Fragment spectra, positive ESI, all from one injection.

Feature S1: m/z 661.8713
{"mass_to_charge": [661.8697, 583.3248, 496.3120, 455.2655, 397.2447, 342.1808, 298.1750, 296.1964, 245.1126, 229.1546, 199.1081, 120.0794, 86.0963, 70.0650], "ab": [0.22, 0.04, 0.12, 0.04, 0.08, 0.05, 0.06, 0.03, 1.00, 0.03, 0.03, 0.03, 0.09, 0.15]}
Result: Fragments with one fitting formula: 86.0963 C5H12N+, 70.0650 C4H8N+. Retention 6.8 min.

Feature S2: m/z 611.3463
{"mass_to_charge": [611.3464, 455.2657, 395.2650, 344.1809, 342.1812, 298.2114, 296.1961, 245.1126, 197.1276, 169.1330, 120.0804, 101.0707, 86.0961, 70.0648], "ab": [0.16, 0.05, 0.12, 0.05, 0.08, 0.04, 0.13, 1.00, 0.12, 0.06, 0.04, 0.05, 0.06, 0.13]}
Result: Fragments with one fitting formula: 86.0961 C5H12N+, 70.0648 C4H8N+. Retention 6.8 min.

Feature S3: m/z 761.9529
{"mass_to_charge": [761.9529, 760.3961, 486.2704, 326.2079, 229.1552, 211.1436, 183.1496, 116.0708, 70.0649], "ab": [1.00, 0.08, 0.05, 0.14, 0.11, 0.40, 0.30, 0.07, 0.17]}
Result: Fragments with one fitting formula: 116.0708 C5H10NO2+, 70.0649 C4H8N+. Retention 6.7 min.

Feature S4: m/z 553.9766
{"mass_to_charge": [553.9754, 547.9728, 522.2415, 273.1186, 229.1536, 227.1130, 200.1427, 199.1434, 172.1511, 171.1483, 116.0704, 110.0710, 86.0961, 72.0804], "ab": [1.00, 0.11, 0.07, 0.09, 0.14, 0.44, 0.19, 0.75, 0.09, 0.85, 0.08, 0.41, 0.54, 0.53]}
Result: Fragments with one fitting formula: 116.0704 C5H10NO2+, 86.0961 C5H12N+, 72.0804 C4H10N+. Retention 6.8 min.

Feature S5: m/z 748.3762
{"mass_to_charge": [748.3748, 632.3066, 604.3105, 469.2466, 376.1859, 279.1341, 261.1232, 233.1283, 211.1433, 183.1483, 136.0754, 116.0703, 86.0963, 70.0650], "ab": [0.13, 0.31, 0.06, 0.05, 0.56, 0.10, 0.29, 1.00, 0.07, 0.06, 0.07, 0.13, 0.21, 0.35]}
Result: Likely formula C39H50N6O9 ([M+H]+, ion C39H51N6O9+). The selected precursor is its M+1 isotope peak. Retention 6.9 min.

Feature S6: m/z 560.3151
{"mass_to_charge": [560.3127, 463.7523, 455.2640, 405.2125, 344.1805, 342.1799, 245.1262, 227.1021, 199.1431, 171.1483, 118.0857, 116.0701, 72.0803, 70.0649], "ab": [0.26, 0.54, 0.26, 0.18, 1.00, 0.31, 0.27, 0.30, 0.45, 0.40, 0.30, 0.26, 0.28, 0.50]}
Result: Fragments with one fitting formula: 118.0857 C5H12NO2+, 116.0701 C5H10NO2+, 72.0803 C4H10N+, 70.0649 C4H8N+. Retention 6.4 min.

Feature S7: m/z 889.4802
{"mass_to_charge": [889.4818, 482.2984, 383.2291, 365.2181, 360.1922, 337.2240, 286.1760, 263.1394, 245.1286, 235.1440, 229.1546, 217.1334, 155.0815, 70.0651], "ab": [1.00, 0.11, 0.88, 0.10, 0.07, 0.12, 0.27, 0.18, 0.19, 0.09, 0.57, 0.22, 0.12, 0.12], "label": ["C46H65N8O10+ precursor", "", "", "", "", "", "", "C14H19N2O3+", "", "C13H19N2O2+", "C11H21N2O3+", "C13H17N2O+", "C7H11N2O2+", "C4H8N+"]}
Result: [M+H]+ of C46H64N8O10; a weak lead is CCC(C)C(NC(=O)C1CCCN1C(=O)CNC(=O)C1CCCN1C(=O)C(Cc1ccccc1)NC(=O)C1CCCN1C(=O)C(Cc1ccc(O)cc1)NC(=O)C(N)C(C)C)C(=O)O or something close to it. Class: Carboxylic acids and derivatives. Retention 6.5 min.
Candidates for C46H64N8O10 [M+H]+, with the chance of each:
37% CCC(C)C(NC(=O)C1CCCN1C(=O)CNC(=O)C1CCCN1C(=O)C(Cc1ccccc1)NC(=O)C1CCCN1C(=O)C(Cc1ccc(O)cc1)NC(=O)C(N)C(C)C)C(=O)O
3% CCC(C)C(NC(=O)C1CCCN1C(=O)CNC(=O)C1CCCN1C(=O)C(Cc1ccccc1)NC(=O)C1CCCN1C(=O)C(NC(=O)C(N)Cc1ccc(O)cc1)C(C)C)C(=O)O (in silico)
60% none of these

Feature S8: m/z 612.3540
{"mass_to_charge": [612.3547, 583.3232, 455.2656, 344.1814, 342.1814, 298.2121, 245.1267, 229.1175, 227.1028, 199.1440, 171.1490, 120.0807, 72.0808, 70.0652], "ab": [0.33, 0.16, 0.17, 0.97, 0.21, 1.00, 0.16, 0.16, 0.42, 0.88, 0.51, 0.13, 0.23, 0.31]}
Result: Fragments with one fitting formula: 120.0807 C8H10N+, 72.0808 C4H10N+, 70.0652 C4H8N+. Retention 7.1 min.

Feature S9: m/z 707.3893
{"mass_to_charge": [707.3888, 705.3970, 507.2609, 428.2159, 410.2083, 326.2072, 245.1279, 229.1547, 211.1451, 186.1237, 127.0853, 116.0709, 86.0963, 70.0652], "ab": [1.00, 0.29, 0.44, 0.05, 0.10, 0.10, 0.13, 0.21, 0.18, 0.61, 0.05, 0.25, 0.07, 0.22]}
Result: Fragments with one fitting formula: 116.0709 C5H10NO2+, 86.0963 C5H12N+, 70.0652 C4H8N+. Retention 6.6 min.

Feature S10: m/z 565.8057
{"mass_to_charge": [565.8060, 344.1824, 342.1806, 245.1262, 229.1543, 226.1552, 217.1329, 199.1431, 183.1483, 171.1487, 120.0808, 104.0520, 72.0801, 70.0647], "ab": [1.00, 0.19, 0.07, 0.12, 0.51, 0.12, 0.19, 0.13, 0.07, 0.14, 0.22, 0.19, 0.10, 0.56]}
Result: Fragments with one fitting formula: 120.0808 C8H10N+, 72.0801 C4H10N+, 70.0647 C4H8N+. Retention 6.7 min.

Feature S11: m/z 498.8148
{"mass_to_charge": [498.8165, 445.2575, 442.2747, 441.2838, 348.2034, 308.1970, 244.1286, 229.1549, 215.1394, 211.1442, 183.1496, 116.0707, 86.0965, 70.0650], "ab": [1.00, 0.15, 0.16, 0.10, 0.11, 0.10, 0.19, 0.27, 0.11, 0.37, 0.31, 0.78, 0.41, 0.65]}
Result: Fragments with one fitting formula: 116.0707 C5H10NO2+, 86.0965 C5H12N+, 70.0650 C4H8N+. Retention 6.5 min.

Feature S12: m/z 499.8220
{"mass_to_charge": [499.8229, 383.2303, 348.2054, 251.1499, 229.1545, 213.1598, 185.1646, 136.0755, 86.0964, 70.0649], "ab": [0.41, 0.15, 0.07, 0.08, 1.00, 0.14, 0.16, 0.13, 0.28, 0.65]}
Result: Fragments with one fitting formula: 86.0964 C5H12N+, 70.0649 C4H8N+. Retention 6.9 min.

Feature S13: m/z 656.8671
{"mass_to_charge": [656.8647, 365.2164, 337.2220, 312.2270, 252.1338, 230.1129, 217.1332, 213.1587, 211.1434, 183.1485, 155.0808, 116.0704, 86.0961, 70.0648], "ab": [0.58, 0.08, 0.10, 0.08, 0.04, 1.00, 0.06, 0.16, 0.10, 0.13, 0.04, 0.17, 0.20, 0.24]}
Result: Fragments with one fitting formula: 116.0704 C5H10NO2+, 86.0961 C5H12N+, 70.0648 C4H8N+. Retention 6.7 min.

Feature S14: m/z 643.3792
{"mass_to_charge": [643.3787, 545.2745, 344.1817, 342.2382, 284.1382, 245.1279, 229.1538, 217.1331, 211.1433, 183.1484, 155.0808, 127.0861, 86.0960, 70.0647], "ab": [1.00, 0.18, 0.13, 0.27, 0.15, 0.16, 0.34, 0.29, 0.30, 0.75, 0.46, 0.29, 0.18, 0.64], "label": ["C33H51N6O7+ precursor", "C26H37N6O7+ (loss of C7H14)", "", "", "C16H18N3O2+", "C14H17N2O2+", "C11H21N2O3+", "C13H17N2O+", "C11H19N2O2+", "", "C7H11N2O2+", "C6H11N2O+", "C5H12N+", "C4H8N+"]}
Result: Likely formula C33H50N6O7 ([M+H]+, ion C33H51N6O7+). Class: Polypeptides. A better scan would help confirm this. Retention 6.4 min.

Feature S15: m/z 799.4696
{"mass_to_charge": [799.4705, 498.3291, 399.2029, 362.1823, 324.2276, 302.1494, 288.1920, 284.1389, 245.1284, 217.1340, 211.1440, 183.1487, 155.0811, 70.0649], "ab": [1.00, 0.11, 0.12, 0.38, 0.16, 0.18, 0.12, 0.14, 0.11, 0.10, 0.66, 0.58, 0.28, 0.15], "label": ["C40H63N8O9+ precursor", "", "", "", "C17H30N3O3+", "C16H20N3O3+", "", "C16H18N3O2+", "", "C13H17N2O+", "C11H19N2O2+", "", "C7H11N2O2+", "C4H8N+"]}
Result: Best ion formula, uncertain: C40H63N8O9+. Retention 6.9 min.

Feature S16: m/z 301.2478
{"mass_to_charge": [301.2486, 283.2382, 238.2166, 155.1441, 147.1127, 129.1022, 95.0860, 84.0808], "ab": [1.00, 0.05, 0.03, 0.01, 0.16, 0.32, 0.05, 0.81], "label": ["C16H33N2O3+ precursor", "C16H31N2O2+ (loss of H2O)", "", "", "C6H15N2O2+", "C6H13N2O+", "C7H11+", "C5H10N+"]}
Result: Tentatively Lys-C10:0, CCCCCCCCCC(=O)NC(CCCCN)C(=O)O (C16H32N2O3, [M+H]+). Class: Carboxylic acids and derivatives. Retention 7.1 min.
Candidates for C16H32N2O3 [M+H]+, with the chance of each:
64% Lys-C10:0, CCCCCCCCCC(=O)NC(CCCCN)C(=O)O
36% none of these

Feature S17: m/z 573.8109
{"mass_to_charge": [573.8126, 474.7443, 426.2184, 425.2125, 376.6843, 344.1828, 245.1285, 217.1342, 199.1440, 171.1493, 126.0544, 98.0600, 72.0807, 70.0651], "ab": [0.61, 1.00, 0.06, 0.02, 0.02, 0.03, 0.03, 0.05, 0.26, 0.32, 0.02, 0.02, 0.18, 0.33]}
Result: Fragments with one fitting formula: 72.0807 C4H10N+, 70.0651 C4H8N+. Retention 6.6 min.

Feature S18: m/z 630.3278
{"mass_to_charge": [630.3279, 628.3747, 488.2869, 340.1868, 302.1500, 244.1654, 229.1544, 226.1554, 217.1337, 183.1489, 155.0812, 127.0864, 120.0806, 70.0651], "ab": [1.00, 0.08, 0.10, 0.13, 0.08, 0.41, 0.19, 0.08, 0.11, 0.19, 0.70, 0.52, 0.18, 0.29], "label": ["C30H44N7O8+ precursor", "", "C25H38N5O5+", "", "", "C11H22N3O3+", "C11H21N2O3+", "C11H20N3O2+", "C13H17N2O+", "", "C7H11N2O2+", "C6H11N2O+", "C8H10N+", "C4H8N+"]}
Result: Best ion formula, uncertain: C30H44N7O8+. The call may need more than this one scan. Retention 6.7 min.
Candidates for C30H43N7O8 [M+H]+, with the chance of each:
11% NCCCCC(NC(=O)C1CCC(=O)N1)C(=O)NC(Cc1ccccc1)C(=O)N1CCCC1C(=O)NC(CCC(N)=O)C(=O)O (in silico)
89% none of these

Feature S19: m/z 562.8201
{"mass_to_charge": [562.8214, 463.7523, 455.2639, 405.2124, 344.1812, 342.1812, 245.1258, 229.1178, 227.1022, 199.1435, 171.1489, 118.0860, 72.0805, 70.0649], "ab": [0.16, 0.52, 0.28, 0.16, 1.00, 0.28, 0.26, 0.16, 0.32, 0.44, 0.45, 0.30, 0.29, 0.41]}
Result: Fragments with one fitting formula: 118.0860 C5H12NO2+, 72.0805 C4H10N+, 70.0649 C4H8N+. Retention 6.5 min.

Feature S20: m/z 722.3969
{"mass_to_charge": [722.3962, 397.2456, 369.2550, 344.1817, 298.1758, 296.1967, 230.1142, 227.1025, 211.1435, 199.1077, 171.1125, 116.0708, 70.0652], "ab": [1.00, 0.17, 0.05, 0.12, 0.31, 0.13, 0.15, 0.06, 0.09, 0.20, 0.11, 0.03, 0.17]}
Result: Fragments with one fitting formula: 116.0708 C5H10NO2+, 70.0652 C4H8N+. Retention 7.2 min.

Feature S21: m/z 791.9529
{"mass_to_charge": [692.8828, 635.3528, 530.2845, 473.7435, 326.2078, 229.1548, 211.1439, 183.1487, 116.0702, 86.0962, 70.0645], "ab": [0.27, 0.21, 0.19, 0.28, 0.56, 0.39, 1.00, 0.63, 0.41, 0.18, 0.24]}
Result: Fragments with one fitting formula: 116.0702 C5H10NO2+, 86.0962 C5H12N+, 70.0645 C4H8N+. Retention 7.2 min.

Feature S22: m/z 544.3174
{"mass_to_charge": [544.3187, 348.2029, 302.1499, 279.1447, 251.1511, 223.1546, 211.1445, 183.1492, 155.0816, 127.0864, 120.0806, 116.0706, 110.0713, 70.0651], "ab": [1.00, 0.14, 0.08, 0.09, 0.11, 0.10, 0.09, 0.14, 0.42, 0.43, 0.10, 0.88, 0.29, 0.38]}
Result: Fragments with one fitting formula: 120.0806 C8H10N+, 116.0706 C5H10NO2+, 70.0651 C4H8N+. Retention 7.1 min.

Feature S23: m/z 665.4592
{"mass_to_charge": [665.4609, 421.2820, 342.2398, 324.2292, 306.2201, 245.1861, 229.1553, 211.1445, 183.1494, 126.0548, 116.0705, 86.0965, 70.0652], "ab": [1.00, 0.04, 0.31, 0.07, 0.07, 0.16, 0.11, 0.89, 0.92, 0.04, 0.05, 0.23, 0.43], "label": ["C34H61N6O7+ precursor", "C22H37N4O4+", "", "", "C22H28N+", "C12H25N2O3+", "C11H21N2O3+", "C11H19N2O2+", "", "C6H8NO2+", "C5H10NO2+", "C5H12N+", "C4H8N+"]}
Result: Likely formula C34H60N6O7 ([M+H]+, ion C34H61N6O7+). Class: Carboxylic acids and derivatives. Retention 7.2 min.

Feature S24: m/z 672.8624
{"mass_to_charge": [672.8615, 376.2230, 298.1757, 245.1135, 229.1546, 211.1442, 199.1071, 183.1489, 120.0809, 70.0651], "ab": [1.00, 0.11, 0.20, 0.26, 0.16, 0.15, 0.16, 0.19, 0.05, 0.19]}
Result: Fragments with one fitting formula: 120.0809 C8H10N+, 70.0651 C4H8N+. Retention 6.9 min.

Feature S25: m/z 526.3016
{"mass_to_charge": [526.3009, 395.2284, 312.1700, 284.1761, 268.1440, 227.1536, 215.1384, 181.0967, 171.0912, 158.0829, 144.0800, 130.0647, 86.0963, 70.0650], "ab": [1.00, 0.19, 0.27, 0.09, 0.15, 0.59, 0.42, 0.24, 0.69, 0.33, 0.19, 0.08, 0.15, 0.35], "label": ["C28H40N5O5+ precursor", "", "C18H22N3O2+", "C17H22N3O+", "C16H18N3O+", "C15H19N2+", "C10H19N2O3+", "C9H13N2O2+", "C11H11N2+", "", "C10H10N+", "C9H8N+", "C5H12N+", "C4H8N+"]}
Result: Best ion formula, uncertain: C28H40N5O5+. Retention 6.4 min.
Candidates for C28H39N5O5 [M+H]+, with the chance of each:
11% CC(C)CC1NC(C(=O)NCC(=O)N2CCCC2C(=O)NC(C(=O)O)C(C)C)Cc2c[nH]c3cccc1c23 (in silico)
89% none of these

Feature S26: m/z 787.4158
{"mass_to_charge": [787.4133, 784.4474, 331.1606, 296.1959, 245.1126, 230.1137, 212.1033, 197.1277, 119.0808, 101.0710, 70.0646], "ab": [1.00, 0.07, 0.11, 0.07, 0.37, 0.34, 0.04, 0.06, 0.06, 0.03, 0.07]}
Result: Fragments with one fitting formula: 101.0710 C4H9N2O+, 70.0646 C4H8N+. Retention 6.8 min.

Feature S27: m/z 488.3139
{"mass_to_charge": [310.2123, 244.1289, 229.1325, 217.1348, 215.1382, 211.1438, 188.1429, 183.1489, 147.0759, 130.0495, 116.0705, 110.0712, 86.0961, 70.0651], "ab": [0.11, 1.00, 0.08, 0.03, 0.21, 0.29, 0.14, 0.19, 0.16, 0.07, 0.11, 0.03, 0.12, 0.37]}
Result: Fragments with one fitting formula: 116.0705 C5H10NO2+, 86.0961 C5H12N+, 70.0651 C4H8N+. Retention 6.5 min.

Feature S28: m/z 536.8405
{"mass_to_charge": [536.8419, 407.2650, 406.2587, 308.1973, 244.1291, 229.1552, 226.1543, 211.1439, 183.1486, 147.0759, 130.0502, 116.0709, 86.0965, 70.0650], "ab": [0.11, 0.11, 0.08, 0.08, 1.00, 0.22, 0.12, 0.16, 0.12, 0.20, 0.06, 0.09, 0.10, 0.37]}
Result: Fragments with one fitting formula: 116.0709 C5H10NO2+, 86.0965 C5H12N+, 70.0650 C4H8N+. Retention 6.7 min.

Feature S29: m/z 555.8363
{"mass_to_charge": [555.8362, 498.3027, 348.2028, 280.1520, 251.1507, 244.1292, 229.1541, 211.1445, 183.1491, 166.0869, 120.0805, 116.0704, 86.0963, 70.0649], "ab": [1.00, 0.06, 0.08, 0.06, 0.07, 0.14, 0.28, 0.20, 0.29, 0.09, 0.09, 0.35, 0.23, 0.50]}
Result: Fragments with one fitting formula: 116.0704 C5H10NO2+, 86.0963 C5H12N+, 70.0649 C4H8N+. Retention 6.5 min.

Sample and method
Species: Burkholderia multivorans
Acquired on: impact II
Preparation in this study: Culture extracts by ethyl acetate or SPE, LC-MS/MS on a Bruker impact II QTOF, centroided mzXML, feature-based molecular networking with MZmine 2.
Medium: LB
Strain: CF2
Extract: solid-phase extraction
Time: 48 h
Dataset: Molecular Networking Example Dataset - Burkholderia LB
Tags: Burkholderia, ornibactin
MassIVE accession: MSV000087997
